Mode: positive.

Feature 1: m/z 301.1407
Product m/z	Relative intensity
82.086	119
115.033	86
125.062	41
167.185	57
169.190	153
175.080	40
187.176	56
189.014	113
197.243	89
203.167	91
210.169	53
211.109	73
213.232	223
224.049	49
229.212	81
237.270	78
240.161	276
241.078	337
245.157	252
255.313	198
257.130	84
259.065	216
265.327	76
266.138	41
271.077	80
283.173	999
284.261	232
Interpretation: Ion formula C16H22NaO4+; adduct and structure open. Another ion of the same compound would help confirm this. It comes off at 26.0 min.

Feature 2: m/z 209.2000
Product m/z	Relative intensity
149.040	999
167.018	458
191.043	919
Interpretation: Likely siloxane background ion. This scan alone may not settle the call. Confidence 0.93. It comes off at 26.1 min.

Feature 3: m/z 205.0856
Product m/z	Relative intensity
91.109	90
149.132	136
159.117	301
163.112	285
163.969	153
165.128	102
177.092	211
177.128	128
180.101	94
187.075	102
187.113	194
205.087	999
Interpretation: Tentative composition C12H13O3+. This scan alone may not settle the call. It comes off at 26.1 min.

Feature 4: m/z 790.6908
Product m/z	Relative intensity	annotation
491.474	115
493.476	54
519.477	999	C34H63O3+
547.511	693	C36H67O3+
573.534	41
575.533	46
773.691	243	C49H91NO5+•
Interpretation: Ion formula C49H92NO6+; adduct and structure open. Likely class: Glycerolipids. This scan alone may not settle the call. Confidence 0.98. It comes off at 26.1 min.

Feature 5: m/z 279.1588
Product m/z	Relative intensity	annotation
149.024	999	C8H5O3+
279.157	120	precursor
Interpretation: Likely formula C16H22O4 ([M+H]+, ion C16H23O4+). Likely class: Benzene and substituted derivatives. Confidence 0.77. It comes off at 26.2 min.
Possible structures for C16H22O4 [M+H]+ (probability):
- Dibutyl phthalate, CCCCOC(=O)c1ccccc1C(=O)OCCCC (0.27)
- Diisobutyl phthalate, CC(C)COC(=O)c1ccccc1C(=O)OCC(C)C (0.07)
- Octyl hydrogen phthalate, CCCCCCCCOC(=O)c1ccccc1C(=O)O (0.07)
- something else (0.59)

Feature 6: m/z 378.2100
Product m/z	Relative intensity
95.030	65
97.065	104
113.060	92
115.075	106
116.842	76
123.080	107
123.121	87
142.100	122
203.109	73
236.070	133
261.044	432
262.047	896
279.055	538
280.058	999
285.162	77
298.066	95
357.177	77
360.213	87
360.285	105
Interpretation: By mass alone: 113.060 C6H9O2+, 97.065 C6H9O+. It comes off at 26.2 min.

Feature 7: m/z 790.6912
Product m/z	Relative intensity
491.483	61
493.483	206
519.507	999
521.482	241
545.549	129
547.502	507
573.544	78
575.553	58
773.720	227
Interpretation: Ion formula C49H92NO6+; adduct and structure open. This scan alone may not settle the call. Much of the strong signal is not assigned to this ion. It comes off at 26.3 min.

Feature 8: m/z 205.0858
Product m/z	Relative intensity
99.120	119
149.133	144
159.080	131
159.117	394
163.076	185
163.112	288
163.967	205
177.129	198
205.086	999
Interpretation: Tentative composition C12H13O3+. This scan alone may not settle the call. It comes off at 26.3 min.

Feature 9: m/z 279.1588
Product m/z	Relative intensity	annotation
149.024	999	C8H5O3+
279.155	104
Interpretation: Likely formula C16H22O4 ([M+H]+, ion C16H23O4+). Likely class: Benzene and substituted derivatives. This scan alone may not settle the call. Confidence 0.79. It comes off at 26.3 min.
Possible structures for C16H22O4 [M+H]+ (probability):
- Dibutyl phthalate, CCCCOC(=O)c1ccccc1C(=O)OCCCC (0.27)
- Diisobutyl phthalate, CC(C)COC(=O)c1ccccc1C(=O)OCC(C)C (0.07)
- Octyl hydrogen phthalate, CCCCCCCCOC(=O)c1ccccc1C(=O)O (0.06)
- MEHP, CCCCC(CC)COC(=O)c1ccccc1C(=O)O (0.05)
- something else (0.55)

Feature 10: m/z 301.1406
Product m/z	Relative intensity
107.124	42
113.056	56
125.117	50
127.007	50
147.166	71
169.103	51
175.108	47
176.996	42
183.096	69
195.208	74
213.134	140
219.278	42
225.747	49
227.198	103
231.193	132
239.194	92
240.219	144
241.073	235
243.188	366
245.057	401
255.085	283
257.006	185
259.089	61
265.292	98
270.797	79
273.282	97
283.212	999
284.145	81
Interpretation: Tentative composition C16H22NaO4+. This scan alone may not settle the call. It comes off at 26.4 min.

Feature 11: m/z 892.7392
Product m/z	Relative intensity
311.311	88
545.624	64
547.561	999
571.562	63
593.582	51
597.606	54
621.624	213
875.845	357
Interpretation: Ion formula C57H98NO6+; adduct and structure open. This scan alone may not settle the call. It comes off at 26.4 min.

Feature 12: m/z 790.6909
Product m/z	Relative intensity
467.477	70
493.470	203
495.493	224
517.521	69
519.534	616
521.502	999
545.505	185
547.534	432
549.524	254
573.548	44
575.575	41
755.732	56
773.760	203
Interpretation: Ion formula C49H92NO6+; adduct and structure open. This scan alone may not settle the call. It comes off at 26.5 min.

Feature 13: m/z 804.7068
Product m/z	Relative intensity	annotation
505.465	93
507.455	226
519.474	291
521.472	97
533.495	999	C35H65O3+
535.472	148	C34H63O4+
545.533	89
547.491	579
559.511	92	C37H67O3+
561.493	327
573.505	40
769.709	45
787.681	330	C50H91O6+ (NH3 lost)
Interpretation: Tentative composition C50H94NO6+. It comes off at 26.6 min.

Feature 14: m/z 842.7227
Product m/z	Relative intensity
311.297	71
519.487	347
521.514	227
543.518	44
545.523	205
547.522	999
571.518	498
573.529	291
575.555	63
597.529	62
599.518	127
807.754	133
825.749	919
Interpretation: Tentative composition C53H96NO6+. It comes off at 26.6 min.

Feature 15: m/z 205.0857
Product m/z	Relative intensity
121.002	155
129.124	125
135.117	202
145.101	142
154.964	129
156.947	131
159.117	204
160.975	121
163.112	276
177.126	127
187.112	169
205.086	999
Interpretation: Tentative composition C12H13O3+. The call may need more than this one scan. It comes off at 26.6 min.

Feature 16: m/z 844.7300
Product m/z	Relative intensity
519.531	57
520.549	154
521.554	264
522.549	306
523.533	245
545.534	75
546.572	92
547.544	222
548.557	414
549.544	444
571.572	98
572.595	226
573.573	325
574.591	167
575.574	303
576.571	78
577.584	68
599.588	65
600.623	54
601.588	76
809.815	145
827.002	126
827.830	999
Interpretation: Tentative composition C53H96NO6+. The selected precursor is its M+2 isotope peak. It comes off at 26.6 min.

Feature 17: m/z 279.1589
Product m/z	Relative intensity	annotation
149.024	999	C8H5O3+
279.156	51
Interpretation: Likely formula C16H22O4 ([M+H]+, ion C16H23O4+). Confidence 0.77. It comes off at 26.7 min.
Possible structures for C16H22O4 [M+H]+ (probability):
- Dibutyl phthalate, CCCCOC(=O)c1ccccc1C(=O)OCCCC (0.27)
- Diisobutyl phthalate, CC(C)COC(=O)c1ccccc1C(=O)OCC(C)C (0.06)
- Octyl hydrogen phthalate, CCCCCCCCOC(=O)c1ccccc1C(=O)O (0.06)
- something else (0.61)

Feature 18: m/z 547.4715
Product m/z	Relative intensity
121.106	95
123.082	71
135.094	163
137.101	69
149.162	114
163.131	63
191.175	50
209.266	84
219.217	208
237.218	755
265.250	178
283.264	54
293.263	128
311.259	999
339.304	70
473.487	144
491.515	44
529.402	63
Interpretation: Ion formula C35H63O4+; adduct and structure open. It comes off at 26.7 min.

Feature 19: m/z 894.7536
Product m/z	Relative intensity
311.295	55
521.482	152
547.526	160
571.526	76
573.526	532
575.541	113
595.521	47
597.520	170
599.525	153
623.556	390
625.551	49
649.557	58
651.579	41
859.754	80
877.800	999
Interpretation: Tentative composition C57H100NO6+. It comes off at 26.7 min.

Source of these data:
Source: Homo sapiens
Mass spectrometer: LTQ Orbitrap Velos
Time: 0 h
Extract: chloroform/methanol lipid phase (MPLEx)
Material: hepatocarcinoma cell line cells
Treatment: mock infection (no virus)
Method: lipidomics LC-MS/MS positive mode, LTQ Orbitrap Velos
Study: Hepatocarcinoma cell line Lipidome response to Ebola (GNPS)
Tags: omics, lipidomics, Ebola
